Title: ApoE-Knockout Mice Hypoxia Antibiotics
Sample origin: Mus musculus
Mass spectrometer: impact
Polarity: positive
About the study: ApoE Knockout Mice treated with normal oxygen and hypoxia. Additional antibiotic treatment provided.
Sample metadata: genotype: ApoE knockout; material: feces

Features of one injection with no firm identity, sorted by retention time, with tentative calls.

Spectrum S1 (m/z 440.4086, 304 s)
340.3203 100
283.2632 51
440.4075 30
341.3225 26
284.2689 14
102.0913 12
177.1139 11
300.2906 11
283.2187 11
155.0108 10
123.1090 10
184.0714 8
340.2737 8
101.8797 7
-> Ion formula probably C27H54NO3+. This scan alone may not settle the call.
Fragment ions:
- 283.2632 C18H35O2+ (loss of C9H19NO)
- 300.2906 C18H38NO2+ (loss of C9H16O)
- 340.3203 C21H42NO2+ (loss of C6H12O)
- 440.4075 C27H54NO3+ precursor

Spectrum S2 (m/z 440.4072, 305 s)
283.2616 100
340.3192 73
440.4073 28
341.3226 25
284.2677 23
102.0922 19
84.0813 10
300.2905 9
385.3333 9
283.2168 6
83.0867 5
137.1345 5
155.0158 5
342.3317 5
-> Ion formula probably C27H54NO3+. This scan alone may not settle the call.
Fragment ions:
- 283.2616 C18H35O2+ (loss of C9H19NO)
- 300.2905 C18H38NO2+ (loss of C9H16O)
- 340.3192 C21H42NO2+ (loss of C6H12O)
- 440.4073 C27H54NO3+ precursor

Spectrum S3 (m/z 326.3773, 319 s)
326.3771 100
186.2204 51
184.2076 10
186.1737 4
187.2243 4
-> [M]+ of C22H48N; a weak lead is Didecyl-dimethylammonium, CCCCCCCCCC[N+](C)(C)CCCCCCCCCC or something close to it. Class: Organonitrogen compounds. This scan alone may not settle the call.
Fragment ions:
- 186.2204 C12H28N+ (loss of C10H20)
- 326.3771 C22H48N+ precursor
Ranked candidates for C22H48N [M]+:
- Didecyl-dimethylammonium, CCCCCCCCCC[N+](C)(C)CCCCCCCCCC: 0.57
- decyl-dimethyl-(8-methylnonyl)azanium, CCCCCCCCCC[N+](C)(C)CCCCCCCC(C)C: 0.04
- other: 0.39

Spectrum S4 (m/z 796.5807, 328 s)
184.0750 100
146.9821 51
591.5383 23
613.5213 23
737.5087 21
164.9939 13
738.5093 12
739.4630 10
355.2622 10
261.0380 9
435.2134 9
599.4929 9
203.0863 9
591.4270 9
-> Ion formula probably C45H83NO8P+.
Fragment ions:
- 164.9939 C4H6O5P+
- 184.0750 C12H10NO+
- 203.0863 C16H11+
- 355.2622 C24H35O2+
- 435.2134 C20H36O8P+
- 591.5383 C41H69NO+•
- 737.5087 C42H74O8P+ (loss of C3H9N)
- 738.5093 C41H73NO8P+ (loss of C4H10)

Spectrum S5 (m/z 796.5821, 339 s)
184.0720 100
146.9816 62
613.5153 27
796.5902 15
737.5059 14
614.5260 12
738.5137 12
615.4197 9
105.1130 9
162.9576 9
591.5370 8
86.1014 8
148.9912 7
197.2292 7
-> Likely formula C45H82NO8P ([M+H]+, ion C45H83NO8P+).
Fragment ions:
- 184.0720 C9H12O4+•
- 613.5153 C40H69O4+ (loss of C5H14NO4P)
- 796.5902 C45H83NO8P+ precursor

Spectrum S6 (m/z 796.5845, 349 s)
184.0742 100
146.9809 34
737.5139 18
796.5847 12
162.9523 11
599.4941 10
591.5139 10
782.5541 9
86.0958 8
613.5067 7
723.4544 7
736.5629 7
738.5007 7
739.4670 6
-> Composition C45H83NO8P+; not identified further.

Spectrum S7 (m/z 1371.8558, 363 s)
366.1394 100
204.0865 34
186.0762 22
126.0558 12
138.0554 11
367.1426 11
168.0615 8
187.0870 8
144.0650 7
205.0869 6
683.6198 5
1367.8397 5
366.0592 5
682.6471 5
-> Small ions: 144.0650 C6H10NO3+, 138.0554 C7H8NO2+.

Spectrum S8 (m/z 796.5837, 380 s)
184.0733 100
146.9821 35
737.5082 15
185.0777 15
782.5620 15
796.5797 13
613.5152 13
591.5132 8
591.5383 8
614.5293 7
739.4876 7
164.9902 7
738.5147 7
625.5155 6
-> Ion formula probably C45H83NO8P+.
Fragment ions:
- 184.0733 C5H15NO4P+
- 737.5082 C42H74O8P+ (loss of C3H9N)
- 796.5797 C45H83NO8P+ precursor

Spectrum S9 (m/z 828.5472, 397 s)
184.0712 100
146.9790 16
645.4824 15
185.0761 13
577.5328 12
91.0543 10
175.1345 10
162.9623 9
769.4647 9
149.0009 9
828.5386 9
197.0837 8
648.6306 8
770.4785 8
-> Ion formula probably C46H80NNaO8P+. This scan alone may not settle the call.
Fragment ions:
- 91.0543 C7H7+

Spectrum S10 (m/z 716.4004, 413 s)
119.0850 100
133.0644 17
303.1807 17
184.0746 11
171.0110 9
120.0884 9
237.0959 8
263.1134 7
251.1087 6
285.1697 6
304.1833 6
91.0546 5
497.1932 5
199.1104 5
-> Small ions: 119.0850 C9H11+, 91.0546 C7H7+.

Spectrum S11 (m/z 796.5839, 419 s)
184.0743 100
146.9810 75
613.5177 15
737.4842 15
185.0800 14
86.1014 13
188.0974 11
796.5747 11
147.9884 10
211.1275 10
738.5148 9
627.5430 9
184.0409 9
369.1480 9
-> Composition C45H83NO8P+; not identified further.

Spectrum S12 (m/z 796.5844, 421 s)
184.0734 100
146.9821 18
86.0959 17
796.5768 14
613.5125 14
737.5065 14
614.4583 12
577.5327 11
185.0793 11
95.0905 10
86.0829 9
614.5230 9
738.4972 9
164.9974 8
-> Ion formula probably C45H83NO8P+.
Fragment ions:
- 86.0959 C5H12N+
- 184.0734 C5H15NO4P+
- 796.5768 C45H83NO8P+ precursor

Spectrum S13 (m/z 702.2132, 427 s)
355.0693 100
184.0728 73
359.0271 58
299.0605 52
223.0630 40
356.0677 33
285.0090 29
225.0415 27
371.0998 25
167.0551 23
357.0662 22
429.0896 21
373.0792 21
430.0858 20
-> Reads as siloxane background ion.

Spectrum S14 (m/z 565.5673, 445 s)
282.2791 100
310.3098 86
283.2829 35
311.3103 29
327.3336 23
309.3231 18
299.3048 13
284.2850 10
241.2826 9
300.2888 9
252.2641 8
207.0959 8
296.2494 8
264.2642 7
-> Likely N-[2-(hexadecanoylamino)ethyl]octadecanamide, CCCCCCCCCCCCCCCCCC(=O)NCCNC(=O)CCCCCCCCCCCCCCC or a close isomer (C36H72N2O2, [M+H]+). This scan alone may not settle the call.
Fragment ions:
- 282.2791 C18H36NO+
- 299.3048 C18H39N2O+
- 300.2888 C18H38NO2+
- 310.3098 C20H40NO+
Ranked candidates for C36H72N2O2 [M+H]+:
- N-[2-(hexadecanoylamino)ethyl]octadecanamide, CCCCCCCCCCCCCCCCCC(=O)NCCNC(=O)CCCCCCCCCCCCCCC: 0.74
- other: 0.26

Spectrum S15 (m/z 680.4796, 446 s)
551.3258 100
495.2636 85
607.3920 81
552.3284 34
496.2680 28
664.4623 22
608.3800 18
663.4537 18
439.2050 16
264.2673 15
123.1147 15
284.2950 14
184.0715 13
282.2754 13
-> Likely Tris(2,4-di-tert-butylphenyl)phosphate, CC(C)(C)c1ccc(OP(=O)(Oc2ccc(C(C)(C)C)cc2C(C)(C)C)Oc2ccc(C(C)(C)C)cc2C(C)(C)C)c(C(C)(C)C)c1 (C42H63O4P, [M+NH4]+).
Fragment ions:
- 264.2673 C18H34N+
- 284.2950 C18H38NO+
- 495.2636 C30H40O4P+ (loss of C12H27N)
- 551.3258 C34H48O4P+ (loss of C8H19N)
- 607.3920 C38H56O4P+ (loss of C4H11N)
- 663.4537 C42H64O4P+ (loss of NH3)
- 664.4623 C42H65O4P+•
Ranked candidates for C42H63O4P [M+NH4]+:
- Tris(2,4-di-tert-butylphenyl)phosphate, CC(C)(C)c1ccc(OP(=O)(Oc2ccc(C(C)(C)C)cc2C(C)(C)C)Oc2ccc(C(C)(C)C)cc2C(C)(C)C)c(C(C)(C)C)c1: 0.78
- other: 0.22
